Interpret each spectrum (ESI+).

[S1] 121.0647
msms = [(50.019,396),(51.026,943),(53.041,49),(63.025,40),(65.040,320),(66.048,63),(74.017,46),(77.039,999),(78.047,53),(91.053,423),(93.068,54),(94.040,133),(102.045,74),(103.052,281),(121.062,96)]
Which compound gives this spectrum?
Composition C8H9O+; not identified further. Another ion of the same compound would help confirm this. It comes off at 97 s.

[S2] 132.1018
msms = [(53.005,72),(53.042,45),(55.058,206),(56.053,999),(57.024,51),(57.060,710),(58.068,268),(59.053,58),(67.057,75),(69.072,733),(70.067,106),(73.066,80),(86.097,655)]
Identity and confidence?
Neutral losses: CH2O2 to 86.097. Small ions: 86.097 C5H12N+. Possible markers: 86.097 (leucine or isoleucine immonium). No formula scored well. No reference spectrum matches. It comes off at 97 s.

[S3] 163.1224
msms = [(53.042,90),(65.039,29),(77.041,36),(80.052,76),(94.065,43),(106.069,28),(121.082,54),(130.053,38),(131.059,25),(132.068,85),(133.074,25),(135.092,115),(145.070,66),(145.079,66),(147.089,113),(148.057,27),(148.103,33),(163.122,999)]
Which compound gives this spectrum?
Neutral losses: C2H4 to 135.092. Small ions: 135.092 C8H11N2+, 94.065 C6H8N+, 65.039 C5H5+. No formula scored well. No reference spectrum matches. It comes off at 97 s.

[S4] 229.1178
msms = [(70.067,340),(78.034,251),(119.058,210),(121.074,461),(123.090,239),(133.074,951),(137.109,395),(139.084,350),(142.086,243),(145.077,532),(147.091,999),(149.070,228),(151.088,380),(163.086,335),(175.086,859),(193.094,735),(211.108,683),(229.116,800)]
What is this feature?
Neutral losses: H2O to 211.108, 3 H2O to 175.086. Small ions: 78.034 C5H4N+. No formula scored well. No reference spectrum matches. It comes off at 97 s.

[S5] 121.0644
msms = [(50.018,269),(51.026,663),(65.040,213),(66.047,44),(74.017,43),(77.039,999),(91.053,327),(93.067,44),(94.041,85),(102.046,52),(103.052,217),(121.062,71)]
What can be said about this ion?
Tentative composition C8H9O+. Another ion of the same compound would help confirm this. It comes off at 98 s.

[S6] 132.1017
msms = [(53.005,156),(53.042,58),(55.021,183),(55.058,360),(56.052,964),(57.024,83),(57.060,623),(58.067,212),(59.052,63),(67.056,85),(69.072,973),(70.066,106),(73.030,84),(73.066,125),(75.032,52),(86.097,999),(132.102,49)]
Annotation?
Neutral losses: CH2O2 to 86.097. Small ions: 86.097 C5H12N+, 70.066 C4H8N+. Possible markers: 86.097 (leucine or isoleucine immonium). No formula scored well. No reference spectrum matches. It comes off at 98 s.

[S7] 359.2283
msms = [(56.050,105,"C3H6N+"),(69.075,70),(72.083,249),(84.044,455,"C4H6NO+"),(86.098,850,"C5H12N+"),(96.079,95),(130.049,999,"C5H8NO3+"),(147.074,849),(161.071,84,"C9H9N2O+"),(169.081,69),(178.067,182),(179.081,71,"C9H11N2O2+"),(185.089,234),(185.166,448,"C10H21N2O+"),(246.145,365,"C10H20N3O4+"),(249.131,83),(263.099,86),(269.192,202)]
Which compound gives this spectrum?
Likely formula C16H30N4O5 ([M+H]+, ion C16H31N4O5+). It comes off at 99 s.
Chance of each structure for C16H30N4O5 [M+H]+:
- Leu-Val-Gln, CC(C)CC(N)C(=O)NC(C(=O)NC(CCC(N)=O)C(=O)O)C(C)C 18%
- Val-Ile-Gln, CCC(C)C(NC(=O)C(N)C(C)C)C(=O)NC(CCC(N)=O)C(=O)O 11%
- Ile-Val-Gln, CCC(C)C(N)C(=O)NC(C(=O)NC(CCC(N)=O)C(=O)O)C(C)C 9%
- Val-Leu-Gln, CC(C)CC(NC(=O)C(N)C(C)C)C(=O)NC(CCC(N)=O)C(=O)O 6%
- none of these 56%

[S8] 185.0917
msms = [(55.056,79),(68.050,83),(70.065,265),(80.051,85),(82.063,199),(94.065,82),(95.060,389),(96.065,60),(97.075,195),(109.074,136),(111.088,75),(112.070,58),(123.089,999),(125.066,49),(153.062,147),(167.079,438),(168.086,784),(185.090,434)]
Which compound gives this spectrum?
Likely formula C8H12N2O3 ([M+H]+, ion C8H13N2O3+). It comes off at 100 s.

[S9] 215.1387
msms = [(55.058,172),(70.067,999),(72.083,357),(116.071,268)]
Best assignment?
Composition C10H19N2O3+; not identified further. This scan alone may not settle the call. Some main peaks are unassigned, so the spectrum may be mixed. It comes off at 100 s.

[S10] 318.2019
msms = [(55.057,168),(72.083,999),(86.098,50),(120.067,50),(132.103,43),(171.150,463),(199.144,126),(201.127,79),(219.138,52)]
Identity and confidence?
Composition C14H28N3O5+; not identified further. This scan alone may not settle the call. Some main peaks are unassigned, so the spectrum may be mixed. It comes off at 100 s.

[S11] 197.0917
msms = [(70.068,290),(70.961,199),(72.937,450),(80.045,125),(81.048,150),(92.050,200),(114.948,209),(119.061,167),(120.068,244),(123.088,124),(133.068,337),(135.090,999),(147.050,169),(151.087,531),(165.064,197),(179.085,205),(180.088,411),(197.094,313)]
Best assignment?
Likely formula C9H12N2O3 ([M+H]+, ion C9H13N2O3+). It comes off at 101 s.

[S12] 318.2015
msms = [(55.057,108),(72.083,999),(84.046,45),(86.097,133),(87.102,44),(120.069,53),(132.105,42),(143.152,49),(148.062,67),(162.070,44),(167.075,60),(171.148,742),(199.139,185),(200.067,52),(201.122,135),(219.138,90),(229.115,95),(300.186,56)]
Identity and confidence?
Composition C14H28N3O5+; not identified further. This scan alone may not settle the call. Some main peaks are unassigned, so the spectrum may be mixed. It comes off at 102 s.

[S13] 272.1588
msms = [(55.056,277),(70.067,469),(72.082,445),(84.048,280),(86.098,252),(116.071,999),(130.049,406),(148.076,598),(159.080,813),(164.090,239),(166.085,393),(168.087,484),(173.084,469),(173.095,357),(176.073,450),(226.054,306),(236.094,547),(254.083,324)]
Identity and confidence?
Small ions: 116.071 C5H10NO2+, 72.082 C4H10N+. No formula scored well. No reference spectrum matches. It comes off at 102 s.

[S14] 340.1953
msms = [(74.062,223),(86.065,138),(86.098,835,"C5H12N+"),(91.052,112),(113.072,157,"C5H9N2O+"),(119.052,123),(131.080,189),(132.102,999,"C6H14NO2+"),(136.076,392,"C8H10NO+"),(147.058,189),(165.054,273,"C9H9O3+"),(182.083,292,"C12H10N2+•"),(192.034,162),(208.095,138,"C9H12N4O2+•"),(279.091,116),(296.051,127),(322.156,202),(322.184,140)]
Which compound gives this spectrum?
Tentative composition C15H26N5O4+. The call may need more than this one scan. It comes off at 103 s.
Chance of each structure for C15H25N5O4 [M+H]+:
- CCC(C)C(N)C(=O)NC(Cc1cnc[nH]1)C(=O)NC(C)C(=O)O 21%
- none of these 79%

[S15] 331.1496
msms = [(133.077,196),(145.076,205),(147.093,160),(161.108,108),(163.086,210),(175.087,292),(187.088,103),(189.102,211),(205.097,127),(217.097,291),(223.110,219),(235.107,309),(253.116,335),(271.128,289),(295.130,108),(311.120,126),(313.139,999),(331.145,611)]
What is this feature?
Neutral losses: H2O to 313.139, 2 H2O to 295.130, C2H4O2 to 271.128. Tentative formulas, best first: C14H23N2O7+, score 0.83. The first would be C14H22N2O7 as [M+H]+. Assuming C14H23N2O7+: peaks explained: 313.139 C14H21N2O6+, 295.130 C14H19N2O5+, 271.128 C12H19N2O5+, 235.107 C12H15N2O3+, 217.097 C12H13N2O2+, 205.097 C11H13N2O2+, 189.102 C11H13N2O+, 175.087 C10H11N2O+, 163.086 C9H11N2O+, 161.108 C10H13N2+, 147.093 C9H11N2+, 145.076 C9H9N2+, 133.077 C8H9N2+. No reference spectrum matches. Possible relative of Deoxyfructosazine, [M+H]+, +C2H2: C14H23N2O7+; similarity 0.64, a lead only. It comes off at 104 s.

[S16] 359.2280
msms = [(55.059,75),(69.072,45),(72.082,350),(84.046,260),(86.098,535),(101.070,47,"C4H9N2O+"),(130.049,999,"C5H8NO3+"),(147.077,819,"C5H11N2O3+"),(161.068,44),(173.099,56),(185.095,132),(185.164,648,"C10H21N2O+"),(213.161,93,"C11H21N2O2+"),(217.097,51),(260.158,243),(260.179,53),(323.118,63),(341.133,50)]
Best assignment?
Likely formula C16H30N4O5 ([M+H]+, ion C16H31N4O5+). This scan alone may not settle the call. It comes off at 105 s.

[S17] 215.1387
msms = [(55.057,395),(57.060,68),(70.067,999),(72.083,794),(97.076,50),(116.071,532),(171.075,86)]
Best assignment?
Composition C10H19N2O3+; not identified further. This scan alone may not settle the call. Some main peaks are unassigned, so the spectrum may be mixed. It comes off at 105 s.

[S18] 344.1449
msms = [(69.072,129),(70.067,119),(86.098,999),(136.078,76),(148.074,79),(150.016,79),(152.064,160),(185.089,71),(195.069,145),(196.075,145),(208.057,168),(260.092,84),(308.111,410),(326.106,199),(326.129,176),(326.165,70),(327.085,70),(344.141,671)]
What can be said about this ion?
Small ions: 86.098 C5H12N+. Possible markers: 86.098 (leucine or isoleucine immonium). No formula scored well. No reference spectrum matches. It comes off at 106 s.

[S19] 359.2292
msms = [(55.056,92),(72.082,470,"C4H10N+"),(84.046,293,"C4H6NO+"),(86.095,843),(130.049,995),(134.093,215,"C4H12N3O2+"),(137.070,145),(147.077,999,"C5H11N2O3+"),(156.076,77),(185.160,326),(185.170,175),(191.085,171),(197.099,130),(233.092,226),(253.112,118),(260.155,258),(260.173,130),(299.137,107)]
What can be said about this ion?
Likely formula C16H30N4O5 ([M+H]+, ion C16H31N4O5+). This scan alone may not settle the call. It comes off at 106 s.

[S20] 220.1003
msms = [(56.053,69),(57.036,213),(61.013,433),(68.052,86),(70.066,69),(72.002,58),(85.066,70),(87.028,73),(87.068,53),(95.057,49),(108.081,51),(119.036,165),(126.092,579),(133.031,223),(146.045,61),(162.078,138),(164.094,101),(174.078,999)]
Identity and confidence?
Tentative composition C9H18NO3S+. Some main peaks are unassigned, so the spectrum may be mixed. It comes off at 106 s.

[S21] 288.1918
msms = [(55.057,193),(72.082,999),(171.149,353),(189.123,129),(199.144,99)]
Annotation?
Composition C13H26N3O4+; not identified further. This scan alone may not settle the call. Some main peaks are unassigned, so the spectrum may be mixed. It comes off at 106 s.

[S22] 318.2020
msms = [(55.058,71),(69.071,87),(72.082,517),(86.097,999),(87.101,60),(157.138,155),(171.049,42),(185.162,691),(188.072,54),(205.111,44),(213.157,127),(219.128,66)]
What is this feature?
Composition C14H28N3O5+; not identified further. This scan alone may not settle the call. It comes off at 107 s.

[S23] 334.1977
msms = [(56.053,89),(69.072,108),(74.061,296),(84.045,52,"C4H6NO+"),(86.097,803,"C5H12N+"),(101.070,91,"C4H9N2O+"),(120.065,109,"C4H10NO3+"),(142.122,355),(143.118,57,"C7H15N2O+"),(152.109,67),(159.075,55),(169.133,52,"C9H17N2O+"),(185.091,203),(187.143,999,"C9H19N2O2+"),(203.101,194),(215.137,205),(221.112,186),(298.175,120,"C14H24N3O4+ (2 H2O lost)")]
Which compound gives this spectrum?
Likely formula C14H27N3O6 ([M+H]+, ion C14H28N3O6+). This scan alone may not settle the call. It comes off at 107 s.
Chance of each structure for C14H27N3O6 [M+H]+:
- Leu-Thr-Thr, CC(C)CC(N)C(=O)NC(C(=O)NC(C(=O)O)C(C)O)C(C)O 23%
- Ile-Thr-Thr, CCC(C)C(N)C(=O)NC(C(=O)NC(C(=O)O)C(C)O)C(C)O 7%
- none of these 70%

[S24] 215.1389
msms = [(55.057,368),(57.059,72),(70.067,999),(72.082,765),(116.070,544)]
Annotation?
Tentative composition C10H19N2O3+. This scan alone may not settle the call. Some main peaks are unassigned, so the spectrum may be mixed. It comes off at 107 s.

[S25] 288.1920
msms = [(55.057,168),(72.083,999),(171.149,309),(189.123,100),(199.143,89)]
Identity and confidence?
Composition C13H26N3O4+; not identified further. This scan alone may not settle the call. Some main peaks are unassigned, so the spectrum may be mixed. It comes off at 108 s.

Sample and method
Source given for the study: vinegar
Acquired on: Agilent 5977B,  TripleTOF5600
This injection: material: commercial vinegar
Project: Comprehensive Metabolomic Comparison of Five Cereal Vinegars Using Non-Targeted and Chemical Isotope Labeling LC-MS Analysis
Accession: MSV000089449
